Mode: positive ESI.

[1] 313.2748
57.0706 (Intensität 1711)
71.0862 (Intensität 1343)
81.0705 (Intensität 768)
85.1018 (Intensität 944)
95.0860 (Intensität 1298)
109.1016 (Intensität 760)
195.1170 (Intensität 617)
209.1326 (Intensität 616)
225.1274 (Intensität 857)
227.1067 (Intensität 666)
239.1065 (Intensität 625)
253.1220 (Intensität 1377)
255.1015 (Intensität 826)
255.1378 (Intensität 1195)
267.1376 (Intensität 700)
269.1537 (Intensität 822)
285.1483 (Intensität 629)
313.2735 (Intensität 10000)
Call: Ion formula C19H37O3+; adduct and structure open. tR 7.8 min.

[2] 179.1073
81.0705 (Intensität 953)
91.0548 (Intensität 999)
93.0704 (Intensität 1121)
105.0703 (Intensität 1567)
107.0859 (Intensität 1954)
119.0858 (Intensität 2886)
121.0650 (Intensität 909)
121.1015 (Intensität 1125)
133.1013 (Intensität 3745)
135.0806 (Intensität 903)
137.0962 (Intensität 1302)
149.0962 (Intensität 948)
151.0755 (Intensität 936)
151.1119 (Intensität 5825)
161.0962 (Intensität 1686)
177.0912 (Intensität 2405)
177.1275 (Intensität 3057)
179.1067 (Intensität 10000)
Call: C11H15O2+; most likely C11H14O2 as [M+H]+. No structure assigned. tR 7.7 min.
Peak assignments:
- 81.0705: C6H9+ (C5H6O2 lost)
- 91.0548: C7H7+ (C4H8O2 lost)
- 93.0704: C7H9+ (C4H6O2 lost)
- 105.0703: C8H9+ (C3H6O2 lost)
- 107.0859: C8H11+ (C3H4O2 lost)
- 119.0858: C9H11+ (C2H4O2 lost)
- 121.0650: C8H9O+ (C3H6O lost)
- 121.1015: C9H13+ (C2H2O2 lost)
- 133.1013: C10H13+ (CH2O2 lost)
- 135.0806: C9H11O+ (C2H4O lost)
- 137.0962: C9H13O+ (C2H2O lost)
- 149.0962: C10H13O+ (CH2O lost)
- 151.0755: C9H11O2+ (C2H4 lost)
- 151.1119: C10H15O+ (CO lost)
- 161.0962: C11H13O+ (H2O lost)
- 179.1067: C11H15O2+ (precursor)

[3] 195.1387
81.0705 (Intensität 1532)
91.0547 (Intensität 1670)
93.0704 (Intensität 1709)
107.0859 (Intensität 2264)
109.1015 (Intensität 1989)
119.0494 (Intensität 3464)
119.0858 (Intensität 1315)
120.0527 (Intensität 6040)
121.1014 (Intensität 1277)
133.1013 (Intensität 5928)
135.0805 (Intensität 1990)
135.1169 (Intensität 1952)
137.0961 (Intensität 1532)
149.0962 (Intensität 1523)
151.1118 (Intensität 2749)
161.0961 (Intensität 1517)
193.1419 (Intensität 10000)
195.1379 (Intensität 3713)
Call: C12H19O2+; most likely C12H18O2 as [M+H]+. No structure assigned. tR 7.8 min.
Structure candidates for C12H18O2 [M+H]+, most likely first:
- 22% C=C(C)C1CC=C(C)C(OC(C)=O)C1
- 3% (4-prop-1-en-2-ylcyclohexen-1-yl)methyl acetate, C=C(C)C1CC=C(COC(C)=O)CC1
- 75% other
Peak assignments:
- 81.0705: C6H9+
- 91.0547: C7H7+
- 93.0704: C7H9+
- 107.0859: C8H11+ (C4H8O2 lost)
- 109.1015: C8H13+ (C4H6O2 lost)
- 119.0858: C9H11+ (C3H8O2 lost)
- 121.1014: C9H13+ (C3H6O2 lost)
- 133.1013: C10H13+ (C2H6O2 lost)
- 135.0805: C9H11O+ (C3H8O lost)
- 135.1169: C10H15+ (C2H4O2 lost)
- 137.0961: C9H13O+ (C3H6O lost)
- 149.0962: C10H13O+ (C2H6O lost)
- 151.1118: C10H15O+ (C2H4O lost)
- 161.0961: C11H13O+ (CH6O lost)
- 195.1379: C12H19O2+ (precursor)

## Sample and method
Listed for the study as a whole: Synechococcus, environmental samples
Acquired on: Q Exactive HF-X
Preparation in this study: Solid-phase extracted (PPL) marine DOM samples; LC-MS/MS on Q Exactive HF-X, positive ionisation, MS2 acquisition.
Method: positive mode, MS2, Q Exactive HF-X
Study: DOM Interlab-LCMS 2021 - lab 18
